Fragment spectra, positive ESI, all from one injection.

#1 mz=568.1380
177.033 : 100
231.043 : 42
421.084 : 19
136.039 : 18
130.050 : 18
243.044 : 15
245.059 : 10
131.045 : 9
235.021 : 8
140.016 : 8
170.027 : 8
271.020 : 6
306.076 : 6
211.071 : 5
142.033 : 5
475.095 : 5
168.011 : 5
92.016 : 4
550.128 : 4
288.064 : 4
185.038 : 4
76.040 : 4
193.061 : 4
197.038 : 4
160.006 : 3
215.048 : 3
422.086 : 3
By mass alone: 130.050 C5H8NO3+. Ranked ion formulas (unconfirmed): C27H26N3O9S+, score 0.14. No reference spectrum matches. Retention time: 0.5 min.

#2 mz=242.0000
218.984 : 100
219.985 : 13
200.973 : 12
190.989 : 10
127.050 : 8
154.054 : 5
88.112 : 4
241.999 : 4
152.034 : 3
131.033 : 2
Likely inorganic or metal-containing ion. Retention time: 0.5 min.

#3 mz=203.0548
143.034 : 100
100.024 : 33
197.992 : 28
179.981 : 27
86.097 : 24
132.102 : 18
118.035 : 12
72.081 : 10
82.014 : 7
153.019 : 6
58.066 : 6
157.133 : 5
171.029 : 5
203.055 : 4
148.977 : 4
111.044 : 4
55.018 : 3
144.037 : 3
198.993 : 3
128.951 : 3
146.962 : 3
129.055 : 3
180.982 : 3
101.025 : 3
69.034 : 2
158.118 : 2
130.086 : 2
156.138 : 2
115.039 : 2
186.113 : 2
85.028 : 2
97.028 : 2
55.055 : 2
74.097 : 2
Mass differences fit C2H4O2 to 143.034. No formula scored well. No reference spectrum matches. Retention time: 0.5 min.

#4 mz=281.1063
281.106 : 100 precursor
123.079 : 87 C6H9N3+•
122.071 : 28 C6H8N3+ (C6H9NO2S lost)
136.062 : 26
162.041 : 15
120.081 : 14 C8H10N+ (C4H7N3O2S lost)
234.961 : 13
165.078 : 11 C7H9N4O+ (C5H8OS lost)
130.050 : 10
84.044 : 8 C4H6NO+ (C8H11N3OS lost)
216.951 : 8
138.022 : 7
84.960 : 6
81.045 : 6 C4H5N2+
72.081 : 5 C4H10N+
86.097 : 3
173.030 : 3
87.044 : 2
121.084 : 2
Tentatively Cc1ncc(Cn2c(C)c(CCO)sc2=O)c(N)n1 (C12H16N4O2S, [M+H]+). This scan alone may not settle the call. Retention time: 0.6 min.
Candidates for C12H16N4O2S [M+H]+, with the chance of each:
  Cc1ncc(Cn2c(C)c(CCO)sc2=O)c(N)n1 (0.60)
  something else (0.40)

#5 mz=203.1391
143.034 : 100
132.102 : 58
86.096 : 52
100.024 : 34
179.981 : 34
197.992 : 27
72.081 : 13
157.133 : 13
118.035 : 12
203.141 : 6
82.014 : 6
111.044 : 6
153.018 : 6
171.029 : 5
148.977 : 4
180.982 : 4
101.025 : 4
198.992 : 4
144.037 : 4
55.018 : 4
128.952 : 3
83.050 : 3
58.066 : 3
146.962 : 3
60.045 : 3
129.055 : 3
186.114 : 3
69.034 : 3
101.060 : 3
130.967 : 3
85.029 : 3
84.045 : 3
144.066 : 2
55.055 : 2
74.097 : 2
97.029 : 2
Ion C9H19N2O3+, likely [M+H]+ of C9H18N2O3; structure open. Much of the strong signal is not assigned to this ion. Retention time: 0.6 min.

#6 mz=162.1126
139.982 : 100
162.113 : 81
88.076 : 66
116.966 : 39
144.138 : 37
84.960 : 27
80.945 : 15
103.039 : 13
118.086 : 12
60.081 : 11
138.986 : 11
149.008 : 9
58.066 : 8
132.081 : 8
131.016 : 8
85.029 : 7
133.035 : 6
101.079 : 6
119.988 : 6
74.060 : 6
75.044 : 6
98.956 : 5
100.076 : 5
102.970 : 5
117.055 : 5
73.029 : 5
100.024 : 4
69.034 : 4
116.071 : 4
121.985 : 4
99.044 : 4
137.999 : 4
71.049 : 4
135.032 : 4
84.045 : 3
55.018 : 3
Ion formula C7H16NO3+; adduct and structure open. Much of the strong signal is not assigned to this ion. Retention time: 0.6 min.

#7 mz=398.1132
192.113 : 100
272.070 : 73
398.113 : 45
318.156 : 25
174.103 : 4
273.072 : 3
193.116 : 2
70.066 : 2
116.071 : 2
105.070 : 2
Mass differences fit SO3 to 318.156. No formula scored well. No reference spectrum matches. Retention time: 0.6 min.

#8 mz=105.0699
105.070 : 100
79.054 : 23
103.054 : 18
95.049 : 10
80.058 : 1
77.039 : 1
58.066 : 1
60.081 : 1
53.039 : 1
Ion formula C8H9+; adduct and structure open. Retention time: 0.6 min.

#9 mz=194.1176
194.118 : 100 precursor
135.044 : 34 C8H7O2+ (C3H9N lost)
58.066 : 33 C3H8N+ (C8H8O2 lost)
91.054 : 27 C7H7+ (C4H9NO2 lost)
148.112 : 20 C10H14N+ (CH2O2 lost)
89.060 : 6
102.055 : 5 C4H8NO2+ (C7H8 lost)
100.024 : 5
130.017 : 4
170.973 : 2
177.102 : 2
147.117 : 2
107.049 : 2 C7H7O+ (C4H9NO lost)
118.035 : 2
131.049 : 1 C9H7O+ (C2H9NO lost)
133.086 : 1
171.050 : 1
141.970 : 1
92.058 : 1
149.115 : 1
103.054 : 1
Ion C11H16NO2+, likely [M+H]+ of C11H15NO2; structure open. Retention time: 0.6 min.

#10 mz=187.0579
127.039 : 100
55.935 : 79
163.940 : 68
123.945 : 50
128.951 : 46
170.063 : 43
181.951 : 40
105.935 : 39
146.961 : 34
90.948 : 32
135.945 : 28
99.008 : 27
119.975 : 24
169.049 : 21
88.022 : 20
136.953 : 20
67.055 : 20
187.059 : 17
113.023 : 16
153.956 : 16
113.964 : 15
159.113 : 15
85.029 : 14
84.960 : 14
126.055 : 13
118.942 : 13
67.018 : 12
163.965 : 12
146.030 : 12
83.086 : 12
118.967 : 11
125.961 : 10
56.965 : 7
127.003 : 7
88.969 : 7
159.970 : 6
Tentative composition C6H12NaO5+. Another ion of the same compound would help confirm this. Much of the strong signal is not assigned to this ion. Retention time: 0.7 min.

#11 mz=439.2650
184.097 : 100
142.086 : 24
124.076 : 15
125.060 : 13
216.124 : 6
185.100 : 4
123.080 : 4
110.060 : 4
Ranked ion formulas (unconfirmed): C19H39N2O9+, score 0.32. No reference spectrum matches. Retention time: 0.7 min.

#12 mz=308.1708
308.171 : 100 precursor
72.081 : 57 C4H10N+
114.103 : 18
217.097 : 18
164.034 : 15 C8H6NO3+ (C5H20O4 lost)
129.102 : 14
128.119 : 13
163.051 : 8
122.096 : 6 C8H12N+ (C5H14O7 lost)
290.162 : 6
234.123 : 6
192.077 : 6
130.050 : 5 C5H8NO3+ (C8H18O4 lost)
267.040 : 5
136.039 : 5 C7H6NO2+ (C6H20O5 lost)
84.045 : 5 C4H6NO+
199.933 : 5
80.948 : 4
87.044 : 4 C4H7O2+
136.063 : 4
70.065 : 4 C4H8N+
88.039 : 3 C3H6NO2+
58.900 : 3
116.034 : 3 C4H6NO3+ (C9H20O4 lost)
Tentative composition C13H26NO7+. This scan alone may not settle the call. Retention time: 0.7 min.

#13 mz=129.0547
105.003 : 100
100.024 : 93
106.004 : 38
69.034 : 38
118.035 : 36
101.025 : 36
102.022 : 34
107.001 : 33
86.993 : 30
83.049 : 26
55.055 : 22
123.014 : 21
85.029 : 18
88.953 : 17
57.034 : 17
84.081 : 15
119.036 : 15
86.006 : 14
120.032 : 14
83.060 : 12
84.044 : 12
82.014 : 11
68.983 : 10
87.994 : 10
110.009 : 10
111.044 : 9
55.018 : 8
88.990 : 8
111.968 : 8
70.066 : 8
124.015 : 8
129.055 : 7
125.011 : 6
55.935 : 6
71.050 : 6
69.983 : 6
Mass differences fit CH2O2 to 83.049, C2H4O2 to 69.034, C2H2O3 to 55.055. By mass alone: 111.044 C6H7O2+, 85.029 C4H5O2+, 84.044 C4H6NO+, 83.060 C4H7N2+, 83.049 C5H7O+, 71.050 C4H7O+, 69.034 C4H5O+, 57.034 C3H5O+, 55.055 C4H7+, 55.018 C3H3O+. No formula scored well. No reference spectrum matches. Retention time: 0.7 min.

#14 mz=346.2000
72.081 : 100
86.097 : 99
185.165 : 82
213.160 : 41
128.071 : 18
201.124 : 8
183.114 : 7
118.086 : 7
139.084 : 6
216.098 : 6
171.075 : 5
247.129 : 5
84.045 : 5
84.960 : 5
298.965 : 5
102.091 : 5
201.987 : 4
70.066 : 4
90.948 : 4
By mass alone: 128.071 C6H10NO2+, 118.086 C5H12NO2+, 86.097 C5H12N+, 84.045 C4H6NO+, 72.081 C4H10N+. Commonly read as 86.097 (leucine or isoleucine immonium), though other structures fit. No formula scored well. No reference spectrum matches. Retention time: 0.7 min.

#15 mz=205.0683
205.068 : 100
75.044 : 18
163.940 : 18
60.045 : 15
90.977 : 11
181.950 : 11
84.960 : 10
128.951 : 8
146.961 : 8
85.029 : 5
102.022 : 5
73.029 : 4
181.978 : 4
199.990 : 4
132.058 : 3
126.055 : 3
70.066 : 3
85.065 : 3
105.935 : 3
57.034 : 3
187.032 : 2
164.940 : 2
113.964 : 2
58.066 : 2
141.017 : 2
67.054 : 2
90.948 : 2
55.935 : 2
By mass alone: 126.055 C6H8NO2+, 75.044 C3H7O2+, 70.066 C4H8N+, 67.054 C5H7+, 60.045 C2H6NO+, 58.066 C3H8N+. No formula scored well. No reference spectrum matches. Retention time: 0.7 min.

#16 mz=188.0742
170.064 : 100 C8H12NOS+ (H2O lost)
115.039 : 31
127.039 : 16
143.034 : 16
188.074 : 13 precursor
81.070 : 12 C6H9+ (C2H5NO2S lost)
146.060 : 10
140.053 : 9 C7H10NS+ (CH4O2 lost)
56.965 : 8
88.022 : 7 C3H6NS+ (C5H8O2 lost)
84.044 : 6 C4H6NO+ (C4H8OS lost)
55.935 : 6
68.997 : 4
171.066 : 4
163.940 : 3
84.960 : 3
181.950 : 3
116.002 : 3
119.975 : 3
90.948 : 2
85.029 : 2
147.064 : 2
84.081 : 2
69.034 : 2
123.945 : 2
57.034 : 2
Tentative composition C8H14NO2S+. Retention time: 0.7 min.

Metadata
Source given for the study: environmental samples
MS platform: Q Exactive
Preparation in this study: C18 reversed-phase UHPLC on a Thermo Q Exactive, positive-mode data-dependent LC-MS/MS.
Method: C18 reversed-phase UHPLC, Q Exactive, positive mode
Project: EMP 500 Metabolomics
